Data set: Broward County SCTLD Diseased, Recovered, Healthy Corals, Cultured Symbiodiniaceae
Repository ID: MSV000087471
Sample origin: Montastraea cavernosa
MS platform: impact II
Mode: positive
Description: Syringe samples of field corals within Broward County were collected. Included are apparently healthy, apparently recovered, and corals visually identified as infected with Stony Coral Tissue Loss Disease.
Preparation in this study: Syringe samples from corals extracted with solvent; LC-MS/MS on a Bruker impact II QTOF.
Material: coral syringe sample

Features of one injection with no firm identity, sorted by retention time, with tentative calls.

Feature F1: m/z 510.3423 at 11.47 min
**high** 104.107 [C5H14NO+], 510.341 [C28H48NO7+ (precursor)]
**mid** 132.103, 195.042
**low** 73.028 [C3H5O2+]
Result: [M+H]+ of C28H47NO7; probably LDGCC 18:4, CCC=CCC=CCC=CCC=CCCCCC(=O)OCC(O)COC(OCC[N+](C)(C)C)C(=O)[O-] or a near isomer. Class: Fatty Acyls.
Structure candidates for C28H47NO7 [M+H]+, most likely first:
- LDGCC 18:4, CCC=CCC=CCC=CCC=CCCCCC(=O)OCC(O)COC(OCC[N+](C)(C)C)C(=O)[O-] (0.46)
- something else (0.54)

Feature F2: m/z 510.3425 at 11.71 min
**high** 104.107 [C5H14NO+], 132.102 [C6H14NO2+], 510.341 [C28H48NO7+ (precursor)]
**low** 73.028, 86.096, 105.110
Result: [M+H]+ of C28H47NO7; probably LDGCC 18:4, CCC=CCC=CCC=CCC=CCCCCC(=O)OCC(O)COC(OCC[N+](C)(C)C)C(=O)[O-] or a near isomer. Class: Fatty Acyls.
Structure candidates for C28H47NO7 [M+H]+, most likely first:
- LDGCC 18:4, CCC=CCC=CCC=CCC=CCCCCC(=O)OCC(O)COC(OCC[N+](C)(C)C)C(=O)[O-] (0.78)
- something else (0.22)

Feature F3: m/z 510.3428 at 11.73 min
**high** 104.107 [C5H14NO+], 132.102 [C6H14NO2+], 510.342 [C28H48NO7+ (precursor)]
**low** 73.027
Result: [M+H]+ of C28H47NO7; probably LDGCC 18:4, CCC=CCC=CCC=CCC=CCCCCC(=O)OCC(O)COC(OCC[N+](C)(C)C)C(=O)[O-] or a near isomer. Class: Fatty Acyls.
Structure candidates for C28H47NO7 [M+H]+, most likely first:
- LDGCC 18:4, CCC=CCC=CCC=CCC=CCCCCC(=O)OCC(O)COC(OCC[N+](C)(C)C)C(=O)[O-] (0.46)
- something else (0.54)

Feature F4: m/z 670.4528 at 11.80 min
**high** 277.179 [C17H25O3+], 295.190 [C17H27O4+], 327.216 [C18H31O5+]
**mid** 137.059 [C8H9O2+], 249.185 [C16H25O2+], 278.183, 349.198 [C20H29O5+]
**low** 231.174, 344.242
Result: Ion formula probably C36H64NO10+. This ion alone may not settle the call.

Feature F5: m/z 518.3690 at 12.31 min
**high** 95.085 [C7H11+], 184.074, 333.279, 351.290, 369.301 [C25H39NO+•]
**mid** 81.069 [C6H9+], 104.107, 109.101 [C8H13+], 121.101 [C9H13+], 135.117 [C10H15+], 149.096 [C10H13O+], 163.148 [C12H19+], 209.155, 237.186
**low** 69.069 [C5H9+], 175.149, 277.216 [C18H29O2+]
Result: Ion formula probably C27H52NO8+.

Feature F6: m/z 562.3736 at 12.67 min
**high** 104.107 [C5H14NO+], 132.102 [C6H14NO2+], 562.372 [C32H52NO7+ (precursor)]
**mid** 178.107 [C7H16NO4+]
**low** 73.028
Result: Tentatively LDGCC 22:6, CCC=CCC=CCC=CCC=CCC=CCC=CCCC(=O)OCC(O)COC(OCC[N+](C)(C)C)C(=O)[O-] or a related isomer (C32H51NO7, [M+H]+).
Structure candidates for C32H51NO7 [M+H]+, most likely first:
- LDGCC 22:6, CCC=CCC=CCC=CCC=CCC=CCC=CCCC(=O)OCC(O)COC(OCC[N+](C)(C)C)C(=O)[O-] (0.66)
- CCC=CCC=CCC=CCC=CCC=CCC=CCCC(=O)OC(CO)COC(OCC[N+](C)(C)C)C(=O)[O-] (in silico) (0.03)
- something else (0.31)

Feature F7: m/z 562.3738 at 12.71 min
**high** 104.107 [C5H14NO+], 132.102 [C6H14NO2+], 562.373 [C32H52NO7+ (precursor)]
**mid** 178.107 [C7H16NO4+]
**low** 73.028, 86.096 [C5H12N+]
Result: Tentatively LDGCC 22:6, CCC=CCC=CCC=CCC=CCC=CCC=CCCC(=O)OCC(O)COC(OCC[N+](C)(C)C)C(=O)[O-] or a related isomer (C32H51NO7, [M+H]+). Class: Glycerolipids.
Structure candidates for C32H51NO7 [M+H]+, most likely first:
- LDGCC 22:6, CCC=CCC=CCC=CCC=CCC=CCC=CCCC(=O)OCC(O)COC(OCC[N+](C)(C)C)C(=O)[O-] (0.66)
- CCC=CCC=CCC=CCC=CCC=CCC=CCCC(=O)OC(CO)COC(OCC[N+](C)(C)C)C(=O)[O-] (in silico) (0.03)
- something else (0.31)

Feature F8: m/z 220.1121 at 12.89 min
**high** 92.049 [C6H6N+], 115.054 [C9H7+], 128.062 [C10H8+•], 143.073 [C10H9N+•], 220.112 [C16H14N+ (precursor)]
**low** 65.038 [C5H5+], 204.082
Result: Likely N-phenyl-2H-naphthalen-1-imine, C1=Cc2ccccc2C(=Nc2ccccc2)C1 (C16H13N, [M+H]+).
Structure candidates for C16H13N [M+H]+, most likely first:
- N-phenyl-2H-naphthalen-1-imine, C1=Cc2ccccc2C(=Nc2ccccc2)C1 (0.72)
- N-phenyl-1H-naphthalen-2-imine, C1=Cc2ccccc2CC1=Nc1ccccc1 (0.06)
- something else (0.22)

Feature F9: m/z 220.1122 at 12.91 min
**high** 92.049 [C6H6N+], 115.054 [C9H7+], 128.062 [C10H8+•], 143.073 [C10H9N+•], 220.112 [C16H14N+ (precursor)]
**low** 202.078, 204.081
Result: Likely N-phenyl-2H-naphthalen-1-imine, C1=Cc2ccccc2C(=Nc2ccccc2)C1 (C16H13N, [M+H]+). Class: Naphthalenes.
Structure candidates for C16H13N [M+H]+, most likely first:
- N-phenyl-2H-naphthalen-1-imine, C1=Cc2ccccc2C(=Nc2ccccc2)C1 (0.72)
- N-phenyl-1H-naphthalen-2-imine, C1=Cc2ccccc2CC1=Nc1ccccc1 (0.06)
- something else (0.22)

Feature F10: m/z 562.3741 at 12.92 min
**high** 104.107 [C5H14NO+], 132.102 [C6H14NO2+], 562.373 [C32H52NO7+ (precursor)]
**low** 73.027, 86.096
Result: Tentatively LDGCC 22:6, CCC=CCC=CCC=CCC=CCC=CCC=CCCC(=O)OCC(O)COC(OCC[N+](C)(C)C)C(=O)[O-] or a related isomer (C32H51NO7, [M+H]+). Class: Glycerolipids.
Structure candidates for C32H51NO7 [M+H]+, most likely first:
- LDGCC 22:6, CCC=CCC=CCC=CCC=CCC=CCC=CCCC(=O)OCC(O)COC(OCC[N+](C)(C)C)C(=O)[O-] (0.67)
- CCC=CCC=CCC=CCC=CCC=CCC=CCCC(=O)OC(CO)COC(OCC[N+](C)(C)C)C(=O)[O-] (in silico) (0.03)
- something else (0.30)

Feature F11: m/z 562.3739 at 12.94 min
**high** 104.107 [C5H14NO+], 132.102 [C6H14NO2+], 562.372 [C32H52NO7+ (precursor)]
**low** 220.112
Result: Tentatively LDGCC 22:6, CCC=CCC=CCC=CCC=CCC=CCC=CCCC(=O)OCC(O)COC(OCC[N+](C)(C)C)C(=O)[O-] or a related isomer (C32H51NO7, [M+H]+). Class: Glycerolipids.
Structure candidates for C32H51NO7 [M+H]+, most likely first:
- LDGCC 22:6, CCC=CCC=CCC=CCC=CCC=CCC=CCCC(=O)OCC(O)COC(OCC[N+](C)(C)C)C(=O)[O-] (0.66)
- CCC=CCC=CCC=CCC=CCC=CCC=CCCC(=O)OC(CO)COC(OCC[N+](C)(C)C)C(=O)[O-] (in silico) (0.03)
- something else (0.31)

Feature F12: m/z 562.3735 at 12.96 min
**high** 104.107 [C5H14NO+], 132.102 [C6H14NO2+], 562.372 [C32H52NO7+ (precursor)]
**low** 220.112
Result: Tentatively LDGCC 22:6, CCC=CCC=CCC=CCC=CCC=CCC=CCCC(=O)OCC(O)COC(OCC[N+](C)(C)C)C(=O)[O-] or a related isomer (C32H51NO7, [M+H]+).
Structure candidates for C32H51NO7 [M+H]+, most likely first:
- LDGCC 22:6, CCC=CCC=CCC=CCC=CCC=CCC=CCCC(=O)OCC(O)COC(OCC[N+](C)(C)C)C(=O)[O-] (0.66)
- CCC=CCC=CCC=CCC=CCC=CCC=CCCC(=O)OC(CO)COC(OCC[N+](C)(C)C)C(=O)[O-] (in silico) (0.03)
- something else (0.31)

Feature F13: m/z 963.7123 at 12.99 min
**high** 104.107 [C5H14NO+], 482.361, 483.364, 963.714 [C48H105N2O12P2+ (precursor)]
**low** 105.110, 184.073 [C5H15NO4P+]
Result: Ion formula probably C48H105N2O12P2+. Class: Glycerophospholipids.

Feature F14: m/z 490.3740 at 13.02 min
**high** 104.107 [C5H14NO+], 132.102 [C6H14NO2+], 490.373 [C26H52NO7+ (precursor)]
**mid** 178.107 [C7H16NO4+]
**low** 86.096 [C5H12N+]
Result: [M+H]+ of C26H51NO7; probably LDGCC 16:0, CCCCCCCCCCCCCCCC(=O)OCC(O)COC(OCC[N+](C)(C)C)C(=O)[O-] or a near isomer.
Structure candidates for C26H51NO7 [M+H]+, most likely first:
- LDGCC 16:0, CCCCCCCCCCCCCCCC(=O)OCC(O)COC(OCC[N+](C)(C)C)C(=O)[O-] (0.84)
- something else (0.16)

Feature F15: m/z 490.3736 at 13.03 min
**high** 104.107 [C5H14NO+], 132.102 [C6H14NO2+], 490.373 [C26H52NO7+ (precursor)]
**mid** 105.110, 178.107 [C7H16NO4+]
**low** 73.028, 86.096 [C5H12N+], 98.096
Result: [M+H]+ of C26H51NO7; probably LDGCC 16:0, CCCCCCCCCCCCCCCC(=O)OCC(O)COC(OCC[N+](C)(C)C)C(=O)[O-] or a near isomer.
Structure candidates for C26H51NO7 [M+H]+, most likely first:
- LDGCC 16:0, CCCCCCCCCCCCCCCC(=O)OCC(O)COC(OCC[N+](C)(C)C)C(=O)[O-] (0.83)
- something else (0.17)

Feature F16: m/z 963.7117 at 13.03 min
**high** 104.107 [C5H14NO+], 482.360, 483.363, 963.712 [C48H105N2O12P2+ (precursor)]
**mid** 184.073 [C5H15NO4P+]
**low** 105.110
Result: Ion formula probably C48H105N2O12P2+. Class: Glycerophospholipids.

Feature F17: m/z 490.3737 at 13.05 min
**high** 104.106 [C5H14NO+], 132.102 [C6H14NO2+], 490.372 [C26H52NO7+ (precursor)]
**mid** 86.096 [C5H12N+], 105.110, 178.107 [C7H16NO4+]
**low** 73.028, 98.096
Result: [M+H]+ of C26H51NO7; probably LDGCC 16:0, CCCCCCCCCCCCCCCC(=O)OCC(O)COC(OCC[N+](C)(C)C)C(=O)[O-] or a near isomer.
Structure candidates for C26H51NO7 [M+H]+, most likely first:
- LDGCC 16:0, CCCCCCCCCCCCCCCC(=O)OCC(O)COC(OCC[N+](C)(C)C)C(=O)[O-] (0.83)
- something else (0.17)

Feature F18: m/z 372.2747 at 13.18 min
**high** 137.060 [C8H9O2+], 305.211 [C19H29O3+ (CH9NO2 lost)]
**mid** 111.044 [C6H7O2+]
**low** 81.069 [C6H9+], 109.064, 151.075, 175.111
Result: Composition C20H38NO5+; not identified further. A better scan would help confirm this.

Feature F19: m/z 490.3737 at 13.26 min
**high** 104.107 [C5H14NO+], 132.102 [C6H14NO2+], 490.374 [C26H52NO7+ (precursor)]
**mid** 105.110
**low** 73.028 [C3H5O2+], 86.096 [C5H12N+], 133.105
Result: [M+H]+ of C26H51NO7; probably LDGCC 16:0, CCCCCCCCCCCCCCCC(=O)OCC(O)COC(OCC[N+](C)(C)C)C(=O)[O-] or a near isomer.
Structure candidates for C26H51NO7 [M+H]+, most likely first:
- LDGCC 16:0, CCCCCCCCCCCCCCCC(=O)OCC(O)COC(OCC[N+](C)(C)C)C(=O)[O-] (0.84)
- something else (0.16)
